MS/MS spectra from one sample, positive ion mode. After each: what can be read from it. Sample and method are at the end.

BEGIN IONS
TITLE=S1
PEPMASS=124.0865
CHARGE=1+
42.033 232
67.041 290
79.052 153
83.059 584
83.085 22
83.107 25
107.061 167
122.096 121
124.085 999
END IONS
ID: The ion is C6H10N3+. This scan alone may not settle the call. Retention 17.3 min.

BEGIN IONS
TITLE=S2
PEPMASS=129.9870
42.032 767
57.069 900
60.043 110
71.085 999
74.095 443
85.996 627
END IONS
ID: Unknown. Retention 17.3 min.

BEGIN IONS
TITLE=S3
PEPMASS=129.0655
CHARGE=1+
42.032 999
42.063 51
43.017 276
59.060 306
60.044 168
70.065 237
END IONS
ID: Tentative composition C5H9N2O2+. Retention 17.3 min.

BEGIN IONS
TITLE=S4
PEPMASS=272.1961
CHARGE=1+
58.063 91
88.075 899 C4H10NO+ (C9H16N2O2 lost)
88.111 21
114.092 23
128.105 379
185.128 245 C9H17N2O2+ (C4H9NO lost)
185.203 21
272.196 999 C13H26N3O3+ (precursor)
END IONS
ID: Likely formula C13H25N3O3 ([M+H]+, ion C13H26N3O3+). This scan alone may not settle the call. (p = 0.72). Retention 17.3 min.

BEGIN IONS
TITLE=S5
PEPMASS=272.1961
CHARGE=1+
44.049 690 C2H6N+
44.070 52
45.033 999 C2H5O+
58.065 275 C3H8N+
69.070 165 C5H9+
88.075 703 C4H10NO+ (C9H16N2O2 lost)
105.071 135
110.060 256 C6H8NO+ (C7H18N2O2 lost)
END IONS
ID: Tentative composition C13H26N3O3+. This scan alone may not settle the call. (p = 0.73). Retention 17.3 min.

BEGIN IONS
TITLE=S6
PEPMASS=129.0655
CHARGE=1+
42.033 999 C2H4N+ (C3H5NO2 lost)
42.058 31
43.018 115 C2H3O+ (C3H6N2O lost)
46.028 115 CH4NO+ (C4H5NO lost)
59.060 661 C2H7N2+ (C3H2O2 lost)
60.044 84 C2H6NO+ (C3H3NO lost)
END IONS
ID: Tentative composition C5H9N2O2+. (p = 0.51). Retention 17.3 min.
Possible structures (probability): 0.09 CC(=O)NCC(N)C(=O)O as [M+H-H2O]+; 0.04 N-(2-oxoazetidin-3-yl)acetamide, CC(=O)NC1CNC1=O as [M+H]+; 0.87 something else

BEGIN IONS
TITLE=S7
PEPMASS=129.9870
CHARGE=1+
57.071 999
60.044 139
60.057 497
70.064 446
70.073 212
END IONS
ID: Not annotated. Retention 17.4 min.

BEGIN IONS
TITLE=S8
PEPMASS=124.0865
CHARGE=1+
42.033 221 C2H4N+ (C4H6N2 lost)
42.055 8
106.069 21
124.086 999 C6H10N3+ (precursor)
END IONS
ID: Likely formula C6H9N3 ([M+H]+, ion C6H10N3+). (p = 0.78). Retention 17.4 min.
Possible structures for C6H9N3 [M+H]+ (probability): 0.34 benzene-1,3,5-triamine, Nc1cc(N)cc(N)c1; 0.07 3,3'-Iminobispropanenitrile, N#CCCNCCC#N; 0.04 benzene-1,2,4-triamine, Nc1ccc(N)c(N)c1; 0.04 2-amino-4,6-dimethylpyrimidine, Cc1cc(C)nc(N)n1; 0.51 something else

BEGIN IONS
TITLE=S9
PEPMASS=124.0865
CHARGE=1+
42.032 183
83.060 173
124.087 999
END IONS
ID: The ion is C6H10N3+. This scan alone may not settle the call. Retention 17.4 min.

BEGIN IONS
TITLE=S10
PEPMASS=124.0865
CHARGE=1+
42.033 599
42.070 149
83.059 999 C4H7N2+ (C2H3N lost)
107.085 89
124.087 980 C6H10N3+ (precursor)
END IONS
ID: The ion is C6H10N3+. This scan alone may not settle the call. (p = 0.98). Retention 17.4 min.

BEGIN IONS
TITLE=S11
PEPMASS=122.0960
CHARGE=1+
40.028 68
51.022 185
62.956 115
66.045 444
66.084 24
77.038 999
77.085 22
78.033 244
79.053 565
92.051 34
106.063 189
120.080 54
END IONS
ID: The ion is C8H12N+. This scan alone may not settle the call. Retention 17.5 min.

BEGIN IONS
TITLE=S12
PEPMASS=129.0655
42.033 999 C2H4N+ (C3H5NO2 lost)
42.058 26
43.016 980
59.060 346 C2H7N2+ (C3H2O2 lost)
60.044 150 C2H6NO+ (C3H3NO lost)
71.059 21
END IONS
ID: Tentative composition C5H9N2O2+. (p = 0.51). Retention 17.5 min.
Possible structures (probability): 0.09 CC(=O)NCC(N)C(=O)O as [M+H-H2O]+; 0.04 N-(2-oxoazetidin-3-yl)acetamide, CC(=O)NC1CNC1=O as [M+H]+; 0.87 something else

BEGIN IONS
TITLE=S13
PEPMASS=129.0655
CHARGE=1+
42.033 999 C2H4N+ (C3H5NO2 lost)
43.016 415
43.028 345
END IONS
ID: The ion is C5H9N2O2+. This scan alone may not settle the call. (p = 0.97). Retention 17.6 min.

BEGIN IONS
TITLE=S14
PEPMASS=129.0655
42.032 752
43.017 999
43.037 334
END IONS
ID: The ion is C5H9N2O2+. This scan alone may not settle the call. Retention 17.6 min.

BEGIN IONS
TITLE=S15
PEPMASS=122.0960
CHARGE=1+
41.038 220 C3H5+ (C5H7N lost)
65.038 644 C5H5+ (C3H7N lost)
77.038 921 C6H5+ (C2H7N lost)
91.054 632 C7H7+ (CH5N lost)
106.063 999
106.119 49
END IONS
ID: The ion is C8H12N+. Likely class: Benzene and substituted derivatives. (p = 1.00). Retention 17.6 min.

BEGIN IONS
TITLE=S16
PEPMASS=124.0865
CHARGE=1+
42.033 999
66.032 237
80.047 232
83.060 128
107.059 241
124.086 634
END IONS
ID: The ion is C6H10N3+. This scan alone may not settle the call. Retention 17.6 min.

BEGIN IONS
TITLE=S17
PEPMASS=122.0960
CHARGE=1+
41.038 224 C3H5+ (C5H7N lost)
53.037 26
81.070 55 C6H9+ (C2H3N lost)
93.057 168 C6H7N+•
106.066 233
106.119 10
107.864 20
122.096 999 C8H12N+ (precursor)
END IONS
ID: Likely formula C8H11N ([M+H]+, ion C8H12N+). (p = 0.99). Retention 17.6 min.
Possible structures for C8H11N [M+H]+ (probability): 0.44 5-Ethyl-2-methylpyridine, CCc1ccc(C)nc1; 0.13 2-ethyl-6-methylpyridine, CCc1cccc(C)n1; 0.43 something else

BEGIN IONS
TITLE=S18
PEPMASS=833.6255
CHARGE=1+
67.053 50
81.068 14
107.084 40 C8H11+
151.110 30 C8H16NaO+
151.970 59
195.142 59
235.130 356 C12H20NaO3+
235.267 27
263.233 48 C16H32NaO+
531.405 96 C33H55O5+
553.388 197
574.318 19
600.507 38
621.493 47
622.466 20
828.216 14
829.348 13
833.625 999 C51H86NaO7+ (precursor)
END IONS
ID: Tentative composition C51H86NaO7+. (p = 0.72). Retention 17.7 min.
Possible structures for C51H86O7 [M+Na]+ (probability): 0.24 CCC=CCC1C(O)CCC1CC(=O)OCC(COC(=O)CCCCCCCC=CCC=CCCCCC)OC(=O)CCCCCCCC=CCC=CCCCCC; 0.09 CCC=CCC1C(O)CCC1CC(=O)OC(COC(=O)CCCCCCCC=CCC=CCCCCC)COC(=O)CCCCCCCC=CCC=CCCCCC; 0.67 something else

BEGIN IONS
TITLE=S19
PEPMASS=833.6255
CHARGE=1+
67.054 11 C5H7+
109.098 12
151.144 19
173.132 13 C13H17+
235.130 26 C12H20NaO3+
415.927 7
531.401 14
532.404 52
553.387 213
554.394 23
599.507 30
599.609 9
621.488 99 C41H65O4+
622.485 18
741.404 13
829.175 7
829.658 9
833.628 999 C51H86NaO7+ (precursor)
END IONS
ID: Tentative composition C51H86NaO7+. (p = 0.72). Retention 17.7 min.
Possible structures for C51H86O7 [M+Na]+ (probability): 0.25 CCC=CCC1C(O)CCC1CC(=O)OCC(COC(=O)CCCCCCCC=CCC=CCCCCC)OC(=O)CCCCCCCC=CCC=CCCCCC; 0.09 CCC=CCC1C(O)CCC1CC(=O)OC(COC(=O)CCCCCCCC=CCC=CCCCCC)COC(=O)CCCCCCCC=CCC=CCCCCC; 0.66 something else

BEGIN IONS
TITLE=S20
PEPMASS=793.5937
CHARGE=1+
109.102 25 C8H13+
149.133 31
195.100 112 C9H16NaO3+
195.128 14
275.012 13
491.331 15 C27H48NaO6+
491.377 79
513.355 309
513.891 19
514.296 14
514.351 11
559.526 31
581.441 61 C34H61O7+
586.147 13
599.508 41
600.506 26
621.484 92
793.595 999 C48H82NaO7+ (precursor)
END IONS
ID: Likely formula C48H82O7 ([M+Na]+, ion C48H82NaO7+). (p = 0.77). Retention 17.7 min.

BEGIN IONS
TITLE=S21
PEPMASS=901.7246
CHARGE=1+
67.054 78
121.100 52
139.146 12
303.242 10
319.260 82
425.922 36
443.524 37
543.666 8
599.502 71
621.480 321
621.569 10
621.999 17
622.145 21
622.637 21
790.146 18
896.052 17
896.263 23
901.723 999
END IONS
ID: Tentative composition C57H98NaO6+. Retention 17.7 min.

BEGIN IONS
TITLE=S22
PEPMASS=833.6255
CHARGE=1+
85.999 112
111.092 35
123.116 51 C9H15+
191.066 36
217.118 31 C12H18NaO2+
235.128 55
265.959 34
364.190 129
531.426 16
553.386 575
553.444 24
553.485 12
554.383 33
599.495 64
599.541 26 C40H71O3+
599.626 17
621.491 151
833.629 999 C51H86NaO7+ (precursor)
END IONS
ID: Tentative composition C51H86NaO7+. This scan alone may not settle the call. (p = 0.71). Retention 17.8 min.
Possible structures for C51H86O7 [M+Na]+ (probability): 0.16 CCC=CCC1C(O)CCC1CC(=O)OCC(COC(=O)CCCCCCCC=CCC=CCCCCC)OC(=O)CCCCCCCC=CCC=CCCCCC; 0.06 CCC=CCC1C(O)CCC1CC(=O)OC(COC(=O)CCCCCCCC=CCC=CCCCCC)COC(=O)CCCCCCCC=CCC=CCCCCC; 0.78 something else

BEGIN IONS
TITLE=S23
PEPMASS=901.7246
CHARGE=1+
161.135 68
263.239 20
469.863 31
597.487 131 C39H65O4+
599.499 38 C39H67O4+
619.465 226
621.485 820 C41H65O4+
621.553 19
622.484 52
623.495 21
629.088 68
833.632 40
895.896 29
901.725 999 C59H97O6+ (precursor)
END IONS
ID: Likely formula C59H96O6 ([M+H]+, ion C59H97O6+). (p = 0.77). Retention 17.8 min.

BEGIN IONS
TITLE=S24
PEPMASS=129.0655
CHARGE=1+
42.033 999 C2H4N+ (C3H5NO2 lost)
42.059 43
43.017 252 C2H3O+ (C3H6N2O lost)
60.044 136 C2H6NO+ (C3H3NO lost)
END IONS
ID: Tentative composition C5H9N2O2+. (p = 0.51). Retention 17.8 min.
Possible structures (probability): 0.09 CC(=O)NCC(N)C(=O)O as [M+H-H2O]+; 0.04 N-(2-oxoazetidin-3-yl)acetamide, CC(=O)NC1CNC1=O as [M+H]+; 0.87 something else

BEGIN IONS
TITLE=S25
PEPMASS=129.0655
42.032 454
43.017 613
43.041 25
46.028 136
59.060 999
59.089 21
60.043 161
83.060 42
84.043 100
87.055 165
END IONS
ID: The ion is C5H9N2O2+. This scan alone may not settle the call. Retention 17.8 min.

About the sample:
Sample origin: Aspergillus section Flavi
MS platform: Agilent Quadrupole Time-of-Flight LC/MS
Preparation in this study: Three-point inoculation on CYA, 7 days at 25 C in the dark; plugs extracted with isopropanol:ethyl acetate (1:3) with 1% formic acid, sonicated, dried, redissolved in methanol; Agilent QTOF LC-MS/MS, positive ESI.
Medium: Czapek yeast agar (CYA)
Time: 7 days
Extract: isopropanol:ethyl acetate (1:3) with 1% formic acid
Material: agar culture plugs
Dataset: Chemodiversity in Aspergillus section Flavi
